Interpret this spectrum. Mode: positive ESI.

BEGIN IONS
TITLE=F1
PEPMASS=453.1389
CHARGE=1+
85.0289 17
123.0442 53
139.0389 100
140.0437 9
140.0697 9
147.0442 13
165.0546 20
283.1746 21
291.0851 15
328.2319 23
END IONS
[M+H]+ of C21H24O11; a weak lead is Catechin 7-O-glucopyranoside, OCC1OC(Oc2cc(O)c3c(c2)OC(c2ccc(O)c(O)c2)C(O)C3)C(O)C(O)C1O or something close to it. Estimated probability 0.51. tR 78 s.
Fragment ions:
  165.0546 = C9H9O3+
  147.0442 = C9H7O2+
  139.0389 = C7H7O3+
  123.0442 = C7H7O2+
  85.0289 = C4H5O2+
Possible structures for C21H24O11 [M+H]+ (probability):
  Catechin 7-O-glucopyranoside, OCC1OC(Oc2cc(O)c3c(c2)OC(c2ccc(O)c(O)c2)C(O)C3)C(O)C(O)C1O, p=0.20
  Catechin-5-O-glucoside, OCC1OC(Oc2cc(O)cc3c2CC(O)C(c2ccc(O)c(O)c2)O3)C(O)C(O)C1O, p=0.12
  Catechin 3-O-glucose, OCC1OC(OC2Cc3c(O)cc(O)cc3OC2c2ccc(O)c(O)c2)C(O)C(O)C1O, p=0.08
  Catechin 3'-glucoside, OCC1OC(Oc2cc(C3Oc4cc(O)cc(O)c4CC3O)ccc2O)C(O)C(O)C1O, p=0.05
  Catechin 4'-O-glucopyranoside, OCC1OC(Oc2ccc(C3Oc4cc(O)cc(O)c4CC3O)cc2O)C(O)C(O)C1O, p=0.04
  other, p=0.51

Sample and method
Source given for the study: drinking fountain
Instrument: Q Exactive
Preparation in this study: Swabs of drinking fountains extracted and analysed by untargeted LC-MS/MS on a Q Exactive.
Setting: public drinking fountain
Material: drinking fountain swab
Study: Wide MS Course Human Habitat Group 5
Keywords: Metabolomics, Meta-metabolimcs
MassIVE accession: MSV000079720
